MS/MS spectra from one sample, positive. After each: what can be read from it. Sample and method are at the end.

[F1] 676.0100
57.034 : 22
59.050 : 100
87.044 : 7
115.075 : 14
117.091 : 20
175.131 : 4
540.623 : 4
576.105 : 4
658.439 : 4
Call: By mass alone: 87.044 C4H7O2+, 59.050 C3H7O+, 57.034 C3H5O+. No confident formula. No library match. It comes off at 423 s.

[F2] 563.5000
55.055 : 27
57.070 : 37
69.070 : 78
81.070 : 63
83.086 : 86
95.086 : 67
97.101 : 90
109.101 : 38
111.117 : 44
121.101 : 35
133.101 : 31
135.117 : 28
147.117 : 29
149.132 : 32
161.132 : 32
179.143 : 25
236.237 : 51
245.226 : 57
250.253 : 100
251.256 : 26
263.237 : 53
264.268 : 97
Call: By mass alone: 161.132 C12H17+, 149.132 C11H17+, 147.117 C11H15+, 135.117 C10H15+, 133.101 C10H13+, 121.101 C9H13+, 111.117 C8H15+, 109.101 C8H13+, 97.101 C7H13+, 95.086 C7H11+, 83.086 C6H11+, 81.070 C6H9+, 69.070 C5H9+, 57.070 C4H9+, 55.055 C4H7+. Ranked ion formulas (unconfirmed): C31H67N2O6+, score 0.09. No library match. It comes off at 377 s.

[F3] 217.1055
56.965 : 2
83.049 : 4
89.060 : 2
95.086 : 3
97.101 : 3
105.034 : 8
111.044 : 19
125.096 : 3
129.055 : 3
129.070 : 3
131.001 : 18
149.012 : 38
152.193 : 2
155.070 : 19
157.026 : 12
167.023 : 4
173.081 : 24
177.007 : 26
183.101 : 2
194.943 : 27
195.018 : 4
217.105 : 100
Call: By mass alone: 129.070 C10H9+, 129.055 C6H9O3+, 97.101 C7H13+, 89.060 C4H9O2+. No confident formula. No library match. It comes off at 540 s.

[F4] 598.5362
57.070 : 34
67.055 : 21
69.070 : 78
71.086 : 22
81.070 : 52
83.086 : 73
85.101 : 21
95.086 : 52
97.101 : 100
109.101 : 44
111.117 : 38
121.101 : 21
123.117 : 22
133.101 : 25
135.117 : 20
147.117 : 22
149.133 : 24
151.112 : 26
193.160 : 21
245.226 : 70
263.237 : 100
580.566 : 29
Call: Likely formula C36H68O5 ([M+NH4]+, ion C36H72NO5+). Class: Fatty Acyls. It comes off at 377 s.
Annotated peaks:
- 57.070: C4H9+
- 67.055: C5H7+
- 69.070: C5H9+
- 71.086: C5H11+
- 81.070: C6H9+
- 83.086: C6H11+
- 85.101: C6H13+
- 95.086: C7H11+
- 97.101: C7H13+
- 109.101: C8H13+
- 111.117: C8H15+
- 121.101: C9H13+
- 123.117: C9H15+
- 133.101: C10H13+
- 135.117: C10H15+
- 147.117: C11H15+
- 149.133: C11H17+
- 151.112: C10H15O+
- 193.160: C13H21O+
- 245.226: C18H29+
- 263.237: C18H31O+

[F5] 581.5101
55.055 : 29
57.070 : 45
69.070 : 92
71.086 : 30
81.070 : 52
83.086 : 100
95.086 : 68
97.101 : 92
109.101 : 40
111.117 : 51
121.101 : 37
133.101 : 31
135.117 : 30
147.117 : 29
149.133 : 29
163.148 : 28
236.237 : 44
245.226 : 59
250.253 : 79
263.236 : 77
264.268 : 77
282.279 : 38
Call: Best ion formula, uncertain: C36H69O5+. It comes off at 374 s.
Annotated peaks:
- 55.055: C4H7+
- 57.070: C4H9+
- 69.070: C5H9+
- 71.086: C5H11+
- 81.070: C6H9+
- 83.086: C6H11+
- 95.086: C7H11+
- 97.101: C7H13+
- 109.101: C8H13+
- 111.117: C8H15+
- 121.101: C9H13+
- 133.101: C10H13+
- 135.117: C10H15+
- 147.117: C11H15+
- 149.133: C11H17+
- 163.148: C12H19+
- 245.226: C18H29+
- 263.236: C18H31O+
Ranked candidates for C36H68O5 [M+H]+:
- 12-(12-hydroxyoctadecanoyloxy)octadec-9-enoic acid, CCCCCCC(O)CCCCCCCCCCC(=O)OC(CC=CCCCCCCCC(=O)O)CCCCCC 0.16
- [(Z,12R)-12-hydroxyoctadec-9-enoyl] 12-hydroxyoctadecanoate, CCCCCCC(O)CC=CCCCCCCCC(=O)OC(=O)CCCCCCCCCCC(O)CCCCCC 0.07
- none of these 0.77

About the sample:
Species: Homo sapiens
Acquired on: Q Exactive
Run details: method: C18 reverse phase, positive ESI, Q Exactive; time: day 9; material: feces; extract: ethanol-water (9:1)
Tags: SEED, untargeted metabolomics, fecal
Accession: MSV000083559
